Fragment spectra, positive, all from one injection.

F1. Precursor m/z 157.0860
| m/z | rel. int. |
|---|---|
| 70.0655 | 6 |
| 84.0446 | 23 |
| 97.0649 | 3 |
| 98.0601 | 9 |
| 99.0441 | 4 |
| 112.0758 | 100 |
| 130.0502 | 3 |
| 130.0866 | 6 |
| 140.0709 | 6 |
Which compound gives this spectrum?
C8H13O3+; most likely C8H12O3 as [M+H]+. No structure assigned. Some main peaks are unassigned, so the spectrum may be mixed. RT = 0.6 min

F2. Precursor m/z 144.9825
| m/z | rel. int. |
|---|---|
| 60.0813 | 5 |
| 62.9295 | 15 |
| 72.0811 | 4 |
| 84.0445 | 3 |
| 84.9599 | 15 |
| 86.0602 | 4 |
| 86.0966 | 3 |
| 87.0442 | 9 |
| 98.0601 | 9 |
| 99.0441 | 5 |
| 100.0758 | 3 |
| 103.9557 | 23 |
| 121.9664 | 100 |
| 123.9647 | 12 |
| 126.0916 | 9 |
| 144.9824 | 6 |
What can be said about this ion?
Likely inorganic or metal-containing ion. RT = 0.6 min

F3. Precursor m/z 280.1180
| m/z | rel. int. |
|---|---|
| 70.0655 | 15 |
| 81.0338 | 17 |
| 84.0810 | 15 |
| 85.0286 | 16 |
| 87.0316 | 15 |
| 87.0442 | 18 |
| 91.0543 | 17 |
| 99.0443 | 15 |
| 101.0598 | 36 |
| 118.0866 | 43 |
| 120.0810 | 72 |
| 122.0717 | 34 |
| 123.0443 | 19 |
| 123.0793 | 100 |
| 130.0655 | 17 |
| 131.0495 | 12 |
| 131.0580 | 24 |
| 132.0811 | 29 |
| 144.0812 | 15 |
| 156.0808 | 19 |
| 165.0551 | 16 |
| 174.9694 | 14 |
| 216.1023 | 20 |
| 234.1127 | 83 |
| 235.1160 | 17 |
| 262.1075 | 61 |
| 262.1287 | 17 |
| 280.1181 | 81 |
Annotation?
The ion is C14H18NO5+. RT = 0.6 min.
Peak assignments: m/z 70.0655 C4H8N+; m/z 81.0338 C5H5O+; m/z 84.0810 C5H10N+; m/z 85.0286 C4H5O2+; m/z 87.0442 C4H7O2+; m/z 91.0543 C7H7+; m/z 99.0443 C5H7O2+; m/z 101.0598 C5H9O2+; m/z 118.0866 C5H12NO2+; m/z 120.0810 C8H10N+; m/z 123.0443 C7H7O2+; m/z 130.0655 C9H8N+; m/z 131.0495 C9H7O+; m/z 132.0811 C9H10N+; m/z 144.0812 C10H10N+; m/z 156.0808 C11H10N+; m/z 165.0551 C9H9O3+; m/z 216.1023 C13H14NO2+ loss of CH2O2 + H2O; m/z 234.1127 C13H16NO3+ loss of CH2O2; m/z 262.1075 C14H16NO4+ loss of H2O; m/z 280.1181 C14H18NO5+ precursor

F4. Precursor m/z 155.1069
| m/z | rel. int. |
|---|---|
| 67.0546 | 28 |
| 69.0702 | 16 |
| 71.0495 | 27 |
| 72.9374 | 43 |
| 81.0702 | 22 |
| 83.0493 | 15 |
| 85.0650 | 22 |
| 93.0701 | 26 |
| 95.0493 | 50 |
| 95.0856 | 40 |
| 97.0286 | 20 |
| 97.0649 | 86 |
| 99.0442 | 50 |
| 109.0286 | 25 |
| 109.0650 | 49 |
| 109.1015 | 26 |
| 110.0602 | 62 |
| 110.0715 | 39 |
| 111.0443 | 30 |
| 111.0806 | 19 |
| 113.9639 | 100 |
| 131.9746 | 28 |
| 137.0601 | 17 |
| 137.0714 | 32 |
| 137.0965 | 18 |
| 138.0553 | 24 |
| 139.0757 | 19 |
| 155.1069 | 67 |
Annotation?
C9H15O2+; most likely C9H14O2 as [M+H]+. No structure assigned. RT = 0.6 min.
Peak assignments: m/z 67.0546 C5H7+ loss of C4H8O2; m/z 69.0702 C5H9+ loss of C4H6O2; m/z 71.0495 C4H7O+ loss of C5H8O; m/z 81.0702 C6H9+ loss of C3H6O2; m/z 83.0493 C5H7O+ loss of C4H8O; m/z 85.0650 C5H9O+ loss of C4H6O; m/z 93.0701 C7H9+ loss of C2H6O2; m/z 95.0493 C6H7O+ loss of C3H8O; m/z 95.0856 C7H11+ loss of C2H4O2; m/z 97.0286 C5H5O2+ loss of C4H10; m/z 97.0649 C6H9O+ loss of C3H6O; m/z 99.0442 C5H7O2+ loss of C4H8; m/z 109.0650 C7H9O+ loss of C2H6O; m/z 109.1015 C8H13+ loss of CH2O2; m/z 111.0443 C6H7O2+ loss of C3H8; m/z 111.0806 C7H11O+ loss of C2H4O; m/z 137.0965 C9H13O+ loss of H2O; m/z 139.0757 C8H11O2+ loss of CH4; m/z 155.1069 C9H15O2+ precursor
Possible structures for C9H14O2 [M+H]+ (probability): 0.06 4-methyloct-3-ene-2,7-dione, CC(=O)C=C(C)CCC(C)=O; 0.06 3-methyloct-3-ene-2,7-dione, CC(=O)CCC=C(C)C(C)=O; 0.88 not listed

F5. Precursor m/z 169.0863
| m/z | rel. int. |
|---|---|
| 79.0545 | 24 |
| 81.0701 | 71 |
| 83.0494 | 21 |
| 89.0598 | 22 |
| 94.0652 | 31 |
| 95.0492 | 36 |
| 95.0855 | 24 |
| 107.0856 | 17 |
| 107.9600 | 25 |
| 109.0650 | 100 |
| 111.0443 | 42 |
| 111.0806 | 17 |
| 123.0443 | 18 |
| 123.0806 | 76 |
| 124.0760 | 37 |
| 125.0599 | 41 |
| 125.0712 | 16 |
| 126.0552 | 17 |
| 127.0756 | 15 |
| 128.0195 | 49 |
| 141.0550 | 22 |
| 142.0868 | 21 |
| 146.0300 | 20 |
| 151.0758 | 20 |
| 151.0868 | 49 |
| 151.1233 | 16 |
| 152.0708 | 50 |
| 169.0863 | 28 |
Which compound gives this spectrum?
Losses from the precursor: C2H4 to 141.0550, CH2O2 to 123.0806, C2H4O2 to 109.0650, C2H2O3 to 95.0855. Low-mass fragments fit 141.0550 C7H9O3+, 127.0756 C7H11O2+, 126.0552 C6H8NO2+, 125.0712 C6H9N2O+, 125.0599 C7H9O2+, 124.0760 C7H10NO+, 123.0806 C8H11O+, 123.0443 C7H7O2+, 111.0806 C7H11O+, 111.0443 C6H7O2+, 109.0650 C7H9O+, 107.0856 C8H11+, 95.0855 C7H11+, 95.0492 C6H7O+, 94.0652 C6H8N+, 89.0598 C4H9O2+, 83.0494 C5H7O+, 81.0701 C6H9+, 79.0545 C6H7+. Commonly read as 89.0598 (polyethylene glycol unit), though other structures fit. RT = 0.6 min

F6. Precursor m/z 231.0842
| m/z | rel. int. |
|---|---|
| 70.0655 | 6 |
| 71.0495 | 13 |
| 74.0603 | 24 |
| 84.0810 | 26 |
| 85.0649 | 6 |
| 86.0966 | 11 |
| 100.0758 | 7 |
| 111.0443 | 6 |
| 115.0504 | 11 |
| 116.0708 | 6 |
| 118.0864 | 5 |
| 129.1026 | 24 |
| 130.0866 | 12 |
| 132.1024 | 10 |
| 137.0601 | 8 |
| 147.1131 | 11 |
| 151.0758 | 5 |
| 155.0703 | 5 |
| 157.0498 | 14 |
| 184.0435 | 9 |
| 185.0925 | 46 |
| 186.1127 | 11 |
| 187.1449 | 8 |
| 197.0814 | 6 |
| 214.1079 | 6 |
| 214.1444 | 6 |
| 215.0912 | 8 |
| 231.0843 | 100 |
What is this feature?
Low-mass fragments fit 115.0504 C4H7N2O2+, 100.0758 C5H10NO+, 85.0649 C5H9O+, 84.0810 C5H10N+, 74.0603 C3H8NO+, 71.0495 C4H7O+, 70.0655 C4H8N+. Commonly read as 84.0810 (lysine or pipecolate immonium), though other structures fit. RT = 0.6 min

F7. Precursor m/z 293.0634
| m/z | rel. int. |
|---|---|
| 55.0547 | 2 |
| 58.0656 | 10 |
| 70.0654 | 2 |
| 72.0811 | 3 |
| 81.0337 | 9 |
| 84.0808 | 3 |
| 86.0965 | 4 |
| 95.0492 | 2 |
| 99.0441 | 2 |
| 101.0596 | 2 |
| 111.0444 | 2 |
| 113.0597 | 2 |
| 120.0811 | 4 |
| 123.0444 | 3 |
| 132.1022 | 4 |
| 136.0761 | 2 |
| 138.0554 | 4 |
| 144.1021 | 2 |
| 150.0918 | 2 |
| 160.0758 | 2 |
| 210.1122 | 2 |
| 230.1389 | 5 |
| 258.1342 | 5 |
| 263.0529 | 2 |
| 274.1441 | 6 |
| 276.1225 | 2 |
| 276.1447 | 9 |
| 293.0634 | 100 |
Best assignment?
Losses from the precursor: CH2O to 263.0529. Low-mass fragments fit 144.1021 C7H14NO2+, 138.0554 C7H8NO2+, 132.1022 C6H14NO2+, 123.0444 C7H7O2+, 113.0597 C6H9O2+, 111.0444 C6H7O2+, 99.0441 C5H7O2+, 95.0492 C6H7O+, 86.0965 C5H12N+, 84.0808 C5H10N+, 81.0337 C5H5O+, 72.0811 C4H10N+, 70.0654 C4H8N+, 58.0656 C3H8N+, 55.0547 C4H7+. Commonly read as 86.0965 (leucine or isoleucine immonium), 84.0808 (lysine or pipecolate immonium), 70.0654 (proline immonium), though other structures fit. RT = 0.6 min

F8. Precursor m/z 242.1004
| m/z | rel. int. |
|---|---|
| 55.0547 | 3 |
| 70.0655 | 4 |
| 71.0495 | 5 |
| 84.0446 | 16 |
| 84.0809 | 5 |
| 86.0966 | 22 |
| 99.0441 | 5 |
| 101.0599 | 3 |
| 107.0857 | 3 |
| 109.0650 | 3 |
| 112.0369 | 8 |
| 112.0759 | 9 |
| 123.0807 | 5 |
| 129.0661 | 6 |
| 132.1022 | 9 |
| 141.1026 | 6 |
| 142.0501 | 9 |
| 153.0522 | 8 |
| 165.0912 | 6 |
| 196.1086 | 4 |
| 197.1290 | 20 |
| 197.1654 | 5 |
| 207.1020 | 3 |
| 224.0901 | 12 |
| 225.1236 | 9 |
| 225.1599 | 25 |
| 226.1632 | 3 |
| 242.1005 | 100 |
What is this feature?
The ion is C9H17NNaO5+. RT = 0.7 min.
Peak assignments: m/z 55.0547 C4H7+; m/z 70.0655 C4H8N+; m/z 71.0495 C4H7O+; m/z 84.0446 C4H6NO+; m/z 84.0809 C5H10N+; m/z 86.0966 C5H12N+; m/z 99.0441 C5H7O2+; m/z 101.0599 C5H9O2+; m/z 107.0857 C8H11+; m/z 109.0650 C7H9O+; m/z 112.0369 C3H7NNaO2+; m/z 112.0759 C6H10NO+; m/z 123.0807 C8H11O+; m/z 132.1022 C6H14NO2+; m/z 142.0501 C6H8NO3+; m/z 153.0522 C6H10NaO3+ loss of C3H7NO2; m/z 224.0901 C9H15NNaO4+ loss of H2O; m/z 242.1005 C9H17NNaO5+ precursor

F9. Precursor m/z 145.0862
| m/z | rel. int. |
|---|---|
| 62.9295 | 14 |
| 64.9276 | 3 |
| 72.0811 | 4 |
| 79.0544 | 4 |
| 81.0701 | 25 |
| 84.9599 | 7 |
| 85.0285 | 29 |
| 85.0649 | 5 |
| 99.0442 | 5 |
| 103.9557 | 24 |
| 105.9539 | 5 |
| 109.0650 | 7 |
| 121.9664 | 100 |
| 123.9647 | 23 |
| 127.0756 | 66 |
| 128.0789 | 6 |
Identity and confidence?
C7H13O3+; most likely C7H12O3 as [M+H]+. No structure assigned. Some main peaks are unassigned, so the spectrum may be mixed. RT = 0.7 min

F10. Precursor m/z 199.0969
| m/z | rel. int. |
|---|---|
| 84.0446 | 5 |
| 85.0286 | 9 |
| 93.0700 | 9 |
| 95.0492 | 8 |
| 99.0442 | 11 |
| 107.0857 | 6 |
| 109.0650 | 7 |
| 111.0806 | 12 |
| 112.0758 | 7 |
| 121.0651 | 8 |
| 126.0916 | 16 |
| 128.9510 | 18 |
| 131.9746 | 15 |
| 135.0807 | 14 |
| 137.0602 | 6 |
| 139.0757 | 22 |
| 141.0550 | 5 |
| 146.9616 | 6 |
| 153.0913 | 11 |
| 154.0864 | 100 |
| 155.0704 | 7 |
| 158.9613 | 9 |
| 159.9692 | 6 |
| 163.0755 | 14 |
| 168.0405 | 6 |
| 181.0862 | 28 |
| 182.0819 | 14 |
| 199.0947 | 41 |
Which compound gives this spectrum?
The ion is C10H15O4+. Some main peaks are unassigned, so the spectrum may be mixed. RT = 0.7 min

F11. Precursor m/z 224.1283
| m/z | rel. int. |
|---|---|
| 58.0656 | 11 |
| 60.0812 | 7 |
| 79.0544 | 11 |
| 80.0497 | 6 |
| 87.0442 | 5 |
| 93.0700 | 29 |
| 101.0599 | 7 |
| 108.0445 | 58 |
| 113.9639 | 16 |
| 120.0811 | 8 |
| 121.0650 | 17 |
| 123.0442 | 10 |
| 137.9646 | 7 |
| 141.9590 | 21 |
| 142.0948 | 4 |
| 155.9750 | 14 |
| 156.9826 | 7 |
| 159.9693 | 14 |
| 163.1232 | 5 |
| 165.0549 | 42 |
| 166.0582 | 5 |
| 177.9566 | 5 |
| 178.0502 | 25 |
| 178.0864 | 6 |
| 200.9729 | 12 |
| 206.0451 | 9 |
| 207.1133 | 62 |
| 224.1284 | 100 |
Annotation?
Ion formula probably C12H18NO3+. RT = 0.7 min.
Peak assignments: m/z 58.0656 C3H8N+; m/z 60.0812 C3H10N+; m/z 79.0544 C6H7+; m/z 80.0497 C5H6N+; m/z 87.0442 C4H7O2+; m/z 93.0700 C7H9+; m/z 101.0599 C5H9O2+; m/z 108.0445 C6H6NO+; m/z 120.0811 C8H10N+; m/z 121.0650 C8H9O+; m/z 123.0442 C7H7O2+; m/z 165.0549 C9H9O3+ loss of C3H9N; m/z 178.0864 C10H12NO2+ loss of C2H6O; m/z 224.1284 C12H18NO3+ precursor

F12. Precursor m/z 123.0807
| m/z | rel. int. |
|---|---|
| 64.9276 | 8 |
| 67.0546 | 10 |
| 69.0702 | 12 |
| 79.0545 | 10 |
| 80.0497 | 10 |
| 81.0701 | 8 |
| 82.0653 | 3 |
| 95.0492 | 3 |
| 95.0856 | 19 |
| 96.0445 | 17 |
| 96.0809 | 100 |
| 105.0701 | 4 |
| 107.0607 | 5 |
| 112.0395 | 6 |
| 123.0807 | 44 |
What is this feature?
C8H11O+; most likely C8H10O as [M+H]+. No structure assigned. RT = 0.7 min

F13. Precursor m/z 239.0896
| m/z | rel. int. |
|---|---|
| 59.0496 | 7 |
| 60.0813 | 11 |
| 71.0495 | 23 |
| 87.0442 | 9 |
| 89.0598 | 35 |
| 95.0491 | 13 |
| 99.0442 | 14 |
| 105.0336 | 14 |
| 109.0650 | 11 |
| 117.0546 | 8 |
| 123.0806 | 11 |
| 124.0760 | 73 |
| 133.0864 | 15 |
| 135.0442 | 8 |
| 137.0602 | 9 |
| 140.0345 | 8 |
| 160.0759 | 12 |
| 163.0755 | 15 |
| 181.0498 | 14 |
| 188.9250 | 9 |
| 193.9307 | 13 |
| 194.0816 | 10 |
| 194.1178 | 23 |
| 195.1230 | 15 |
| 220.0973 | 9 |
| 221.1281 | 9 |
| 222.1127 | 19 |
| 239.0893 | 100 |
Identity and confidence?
The ion is C10H16NaO5+. This ion alone may not settle the call. RT = 0.7 min

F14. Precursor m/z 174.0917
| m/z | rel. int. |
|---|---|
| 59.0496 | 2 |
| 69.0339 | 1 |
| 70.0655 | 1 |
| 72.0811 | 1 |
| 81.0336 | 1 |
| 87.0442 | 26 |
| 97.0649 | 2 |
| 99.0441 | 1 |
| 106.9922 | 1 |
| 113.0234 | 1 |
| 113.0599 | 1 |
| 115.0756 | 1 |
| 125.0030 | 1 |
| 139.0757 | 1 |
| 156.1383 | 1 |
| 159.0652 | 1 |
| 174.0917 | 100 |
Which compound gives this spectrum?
The ion is C11H12NO+. This scan alone may not settle the call. RT = 0.7 min

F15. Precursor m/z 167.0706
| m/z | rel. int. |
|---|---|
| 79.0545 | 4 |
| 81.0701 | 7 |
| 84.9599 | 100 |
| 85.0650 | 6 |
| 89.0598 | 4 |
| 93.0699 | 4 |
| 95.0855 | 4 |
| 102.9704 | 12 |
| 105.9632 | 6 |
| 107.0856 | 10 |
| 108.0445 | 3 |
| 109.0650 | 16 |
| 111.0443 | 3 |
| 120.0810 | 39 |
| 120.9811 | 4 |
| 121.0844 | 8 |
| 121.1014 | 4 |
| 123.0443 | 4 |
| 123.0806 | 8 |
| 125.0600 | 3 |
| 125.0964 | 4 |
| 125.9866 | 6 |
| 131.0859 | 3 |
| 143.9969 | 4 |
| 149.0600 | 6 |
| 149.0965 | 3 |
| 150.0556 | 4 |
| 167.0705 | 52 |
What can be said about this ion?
Low-mass fragments fit 123.0806 C8H11O+, 109.0650 C7H9O+, 107.0856 C8H11+, 85.0650 C5H9O+, 81.0701 C6H9+. RT = 0.7 min

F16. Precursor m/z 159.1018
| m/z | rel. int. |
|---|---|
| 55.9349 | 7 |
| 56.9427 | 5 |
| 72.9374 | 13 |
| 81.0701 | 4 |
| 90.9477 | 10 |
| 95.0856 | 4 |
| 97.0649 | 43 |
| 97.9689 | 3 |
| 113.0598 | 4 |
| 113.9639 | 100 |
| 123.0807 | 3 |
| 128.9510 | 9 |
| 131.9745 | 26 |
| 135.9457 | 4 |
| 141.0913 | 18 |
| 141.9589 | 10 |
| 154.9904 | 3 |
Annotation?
C8H15O3+; most likely C8H14O3 as [M+H]+. No structure assigned. Some main peaks are unassigned, so the spectrum may be mixed. RT = 0.8 min

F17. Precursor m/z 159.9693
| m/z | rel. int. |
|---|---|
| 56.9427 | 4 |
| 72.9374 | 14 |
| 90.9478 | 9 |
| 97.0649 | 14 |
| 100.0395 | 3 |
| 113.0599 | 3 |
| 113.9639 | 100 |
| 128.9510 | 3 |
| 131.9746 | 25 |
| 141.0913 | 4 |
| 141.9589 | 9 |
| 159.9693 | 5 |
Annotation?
Likely inorganic or metal-containing ion. RT = 0.8 min

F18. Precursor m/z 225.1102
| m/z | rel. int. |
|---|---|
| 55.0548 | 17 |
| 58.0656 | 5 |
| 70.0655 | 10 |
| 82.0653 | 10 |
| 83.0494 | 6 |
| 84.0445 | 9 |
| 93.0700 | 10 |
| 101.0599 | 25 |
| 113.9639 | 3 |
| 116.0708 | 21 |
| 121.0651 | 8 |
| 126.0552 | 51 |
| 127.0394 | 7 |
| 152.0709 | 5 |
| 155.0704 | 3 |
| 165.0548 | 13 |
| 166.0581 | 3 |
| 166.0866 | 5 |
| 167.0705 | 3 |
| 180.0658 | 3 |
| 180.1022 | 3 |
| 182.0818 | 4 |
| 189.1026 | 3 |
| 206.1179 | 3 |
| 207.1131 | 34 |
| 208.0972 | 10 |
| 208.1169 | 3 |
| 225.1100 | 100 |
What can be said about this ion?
Low-mass fragments fit 155.0704 C8H11O3+, 152.0709 C8H10NO2+, 116.0708 C5H10NO2+, 101.0599 C5H9O2+, 93.0700 C7H9+, 83.0494 C5H7O+, 82.0653 C5H8N+, 70.0655 C4H8N+, 58.0656 C3H8N+, 55.0548 C4H7+. Commonly read as 70.0655 (proline immonium), though other structures fit. RT = 0.8 min

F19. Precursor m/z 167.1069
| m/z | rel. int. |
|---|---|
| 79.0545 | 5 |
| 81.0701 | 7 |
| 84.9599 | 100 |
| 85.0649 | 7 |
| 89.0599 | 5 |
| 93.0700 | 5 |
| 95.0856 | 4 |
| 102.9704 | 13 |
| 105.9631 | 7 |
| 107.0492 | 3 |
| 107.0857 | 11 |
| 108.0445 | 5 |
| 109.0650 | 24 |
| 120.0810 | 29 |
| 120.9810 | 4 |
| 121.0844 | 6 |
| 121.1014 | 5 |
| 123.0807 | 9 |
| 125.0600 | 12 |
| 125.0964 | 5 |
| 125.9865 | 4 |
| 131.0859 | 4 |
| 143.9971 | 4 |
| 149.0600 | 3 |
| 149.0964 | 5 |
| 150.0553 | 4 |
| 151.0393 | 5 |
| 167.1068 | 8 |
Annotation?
Losses from the precursor: C3H6 to 125.0600, C2H4O2 to 107.0857. Low-mass fragments fit 149.0964 C10H13O+, 125.0600 C7H9O2+, 123.0807 C8H11O+, 120.0810 C8H10N+, 109.0650 C7H9O+, 107.0857 C8H11+, 93.0700 C7H9+, 85.0649 C5H9O+, 81.0701 C6H9+. Commonly read as 120.0810 (phenylalanine immonium), though other structures fit. RT = 0.8 min

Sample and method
Species: Homo sapiens
Instrument: Q Exactive
Study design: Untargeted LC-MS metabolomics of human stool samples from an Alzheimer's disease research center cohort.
Run details: material: stool
Project: U19 Stanford ADRC Samples
